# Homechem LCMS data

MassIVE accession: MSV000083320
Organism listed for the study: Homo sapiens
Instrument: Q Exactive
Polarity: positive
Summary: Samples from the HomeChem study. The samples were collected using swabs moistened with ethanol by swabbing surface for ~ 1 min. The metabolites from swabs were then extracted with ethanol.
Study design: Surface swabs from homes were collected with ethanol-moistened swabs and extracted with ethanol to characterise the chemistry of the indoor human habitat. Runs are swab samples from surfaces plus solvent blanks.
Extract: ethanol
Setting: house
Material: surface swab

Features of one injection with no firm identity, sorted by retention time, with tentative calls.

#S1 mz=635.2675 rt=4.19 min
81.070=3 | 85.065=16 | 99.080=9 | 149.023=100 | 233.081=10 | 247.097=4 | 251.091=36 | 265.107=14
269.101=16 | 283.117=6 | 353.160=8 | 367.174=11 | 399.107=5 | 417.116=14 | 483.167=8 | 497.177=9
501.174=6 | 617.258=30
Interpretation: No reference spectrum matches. Tentative formulas, best first: C32H43O13+ (92% of fragment height). Top candidate: [M+H]+ of C32H42O13. Under C32H43O13+: peaks explained: 617.258 C32H41O12+, 501.174 C26H29O10+, 417.116 C21H21O9+, 399.107 C21H19O8+, 367.174 C19H27O7+, 353.160 C18H25O7+, 283.117 C14H19O6+, 269.101 C13H17O6+, 265.107 C14H17O5+, 251.091 C13H15O5+, 247.097 C14H15O4+, 233.081 C13H13O4+, 149.023 C8H5O3+, 99.080 C6H11O+, 85.065 C5H9O+. Mass differences fit H2O to 617.258.

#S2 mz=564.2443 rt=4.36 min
81.070=13 (C6H9+) | 93.070=5 (C7H9+) | 95.085=5 (C7H11+) | 99.080=15 (C6H11O+) | 107.085=6 (C8H11+) | 111.080=5 (C7H11O+) | 125.096=12 | 149.023=100 (C8H5O3+)
189.112=6 (C9H17O4+) | 213.112=6 (C11H17O4+) | 227.127=8 (C12H19O4+) | 247.095=7 (C14H15O4+) | 265.107=55 (C14H17O5+) | 283.116=9 (C14H19O6+) | 381.191=10 (C20H29O7+) | 431.132=17 (C22H23O9+)
511.193=9 | 529.209=14
Interpretation: Ion formula probably C28H38NO11+. This ion alone may not settle the call. Estimated probability 0.86.

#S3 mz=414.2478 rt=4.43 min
81.070=4 | 83.086=11 (C6H11+) | 85.065=5 (C5H9O+) | 86.096=15 (C5H12N+) | 93.070=4 (C7H9+) | 95.085=16 (C7H11+) | 99.044=6 (C5H7O2+) | 99.080=13 (C6H11O+)
111.080=100 (C7H11O+) | 117.091=6 (C6H13O2+) | 169.086=7 (C9H13O3+) | 188.093=78 | 200.093=81 | 214.108=20 | 227.164=13 (C13H23O3+) | 280.155=11 (C15H22NO4+)
302.151=7 | 414.249=57 (C21H36NO7+ (precursor))
Interpretation: Ion formula probably C21H36NO7+. Estimated probability 0.57.

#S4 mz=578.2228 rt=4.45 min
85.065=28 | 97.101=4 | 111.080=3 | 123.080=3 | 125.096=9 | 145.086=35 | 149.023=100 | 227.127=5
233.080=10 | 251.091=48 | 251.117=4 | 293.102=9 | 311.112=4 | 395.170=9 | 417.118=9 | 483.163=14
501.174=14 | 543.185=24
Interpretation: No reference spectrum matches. Tentative formulas, best first: C28H36NO12+ (97% of fragment height). Top candidate: [M+NH4]+ of C28H32O12. Under C28H36NO12+: fragment formulas: 543.185 C28H31O11+, 501.174 C26H29O10+, 483.163 C26H27O9+, 417.118 C21H21O9+, 395.170 C20H27O8+, 293.102 C15H17O6+, 251.091 C13H15O5+, 233.080 C13H13O4+, 227.127 C12H19O4+, 149.023 C8H5O3+, 145.086 C7H13O3+, 97.101 C7H13+, 85.065 C5H9O+. Mass differences fit H2O + NH3 to 543.185.

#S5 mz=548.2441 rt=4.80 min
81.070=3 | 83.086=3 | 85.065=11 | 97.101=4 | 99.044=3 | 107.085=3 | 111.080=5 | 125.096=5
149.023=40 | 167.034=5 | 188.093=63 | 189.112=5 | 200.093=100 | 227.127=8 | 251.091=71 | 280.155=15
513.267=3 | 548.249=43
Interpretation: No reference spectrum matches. Formula: undetermined. Low-mass fragments fit 111.080 C7H11O+, 85.065 C5H9O+.

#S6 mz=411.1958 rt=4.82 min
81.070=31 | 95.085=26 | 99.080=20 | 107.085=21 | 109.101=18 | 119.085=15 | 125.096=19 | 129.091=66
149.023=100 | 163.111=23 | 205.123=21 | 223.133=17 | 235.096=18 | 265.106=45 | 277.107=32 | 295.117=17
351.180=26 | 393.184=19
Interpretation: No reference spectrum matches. Formula: undetermined. Mass differences fit H2O to 393.184. Low-mass fragments fit 129.091 C7H13O2+, 119.085 C9H11+, 109.101 C8H13+, 107.085 C8H11+, 95.085 C7H11+, 81.070 C6H9+.

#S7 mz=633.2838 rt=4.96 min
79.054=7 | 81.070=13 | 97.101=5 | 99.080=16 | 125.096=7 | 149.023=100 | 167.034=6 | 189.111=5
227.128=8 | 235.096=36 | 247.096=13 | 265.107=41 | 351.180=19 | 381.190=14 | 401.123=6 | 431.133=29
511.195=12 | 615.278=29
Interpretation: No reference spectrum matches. Tentative formulas, best first: C32H45N2O9S+ (93% of fragment height). Low-mass fragments fit 99.080 C6H11O+, 97.101 C7H13+, 81.070 C6H9+, 79.054 C6H7+.

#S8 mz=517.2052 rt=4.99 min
79.054=5 (C6H7+) | 81.070=13 (C6H9+) | 95.085=10 (C7H11+) | 97.101=5 (C7H13+) | 99.044=4 (C5H7O2+) | 99.081=16 (C6H11O+) | 107.085=4 | 125.096=8
149.023=100 (C8H5O3+) | 235.096=58 (C13H15O4+) | 247.096=6 (C14H15O4+) | 265.107=18 (C14H17O5+) | 269.045=5 (C15H9O5+) | 297.040=18 (C16H9O6+) | 351.180=8 (C19H27O6+) | 401.123=79 (C21H21O8+)
481.185=26 (C27H29O8+) | 499.197=12 (C27H31O9+)
Interpretation: Ion C27H33O10+, likely [M+H]+ of C27H32O10; structure open. Estimated probability 0.83.

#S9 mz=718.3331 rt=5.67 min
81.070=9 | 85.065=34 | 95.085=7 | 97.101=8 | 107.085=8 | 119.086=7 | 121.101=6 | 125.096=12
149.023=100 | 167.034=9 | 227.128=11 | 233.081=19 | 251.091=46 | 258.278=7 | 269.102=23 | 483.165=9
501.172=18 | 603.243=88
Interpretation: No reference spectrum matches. Formula: undetermined. Low-mass fragments fit 121.101 C9H13+, 119.086 C9H11+, 107.085 C8H11+, 97.101 C7H13+, 95.085 C7H11+, 85.065 C5H9O+, 81.070 C6H9+.

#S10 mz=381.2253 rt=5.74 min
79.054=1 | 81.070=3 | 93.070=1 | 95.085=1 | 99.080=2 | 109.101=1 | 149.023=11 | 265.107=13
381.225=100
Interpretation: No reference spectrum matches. Tentative formulas, best first: C21H33O6+ (100% of fragment height). Low-mass fragments fit 99.080 C6H11O+, 81.070 C6H9+, 79.054 C6H7+.

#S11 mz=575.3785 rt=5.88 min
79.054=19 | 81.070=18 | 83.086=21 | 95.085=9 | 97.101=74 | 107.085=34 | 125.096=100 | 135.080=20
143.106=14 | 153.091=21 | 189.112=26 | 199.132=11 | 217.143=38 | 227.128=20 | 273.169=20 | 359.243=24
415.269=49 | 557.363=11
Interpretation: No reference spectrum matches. Tentative formulas, best first: C30H55O10+ (97% of fragment height). Top candidate: [M+H]+ of C30H54O10. Under C30H55O10+: peaks explained: 415.269 C22H39O7+, 359.243 C19H35O6+, 273.169 C14H25O5+, 227.128 C12H19O4+, 217.143 C11H21O4+, 199.132 C11H19O3+, 189.112 C9H17O4+, 153.091 C9H13O2+, 143.106 C8H15O2+, 107.085 C8H11+, 97.101 C7H13+, 95.085 C7H11+, 83.086 C6H11+, 81.070 C6H9+, 79.054 C6H7+.

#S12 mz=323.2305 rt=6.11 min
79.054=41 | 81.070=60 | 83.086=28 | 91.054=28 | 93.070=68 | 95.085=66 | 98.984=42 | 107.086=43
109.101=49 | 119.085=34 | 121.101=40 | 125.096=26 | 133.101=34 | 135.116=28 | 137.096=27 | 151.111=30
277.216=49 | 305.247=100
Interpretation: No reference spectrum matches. Formula: undetermined. Low-mass fragments fit 121.101 C9H13+, 119.085 C9H11+, 109.101 C8H13+, 107.086 C8H11+, 95.085 C7H11+, 93.070 C7H9+, 91.054 C7H7+, 83.086 C6H11+, 81.070 C6H9+, 79.054 C6H7+.

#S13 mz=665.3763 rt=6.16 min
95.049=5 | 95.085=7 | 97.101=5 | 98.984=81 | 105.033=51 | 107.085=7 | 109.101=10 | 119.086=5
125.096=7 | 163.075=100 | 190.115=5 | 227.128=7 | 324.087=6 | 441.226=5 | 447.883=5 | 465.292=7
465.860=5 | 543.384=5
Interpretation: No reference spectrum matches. Tentative formulas, best first: C36H54N2NaO8+ (84% of fragment height). Low-mass fragments fit 109.101 C8H13+, 107.085 C8H11+, 97.101 C7H13+, 95.085 C7H11+, 95.049 C6H7O+.
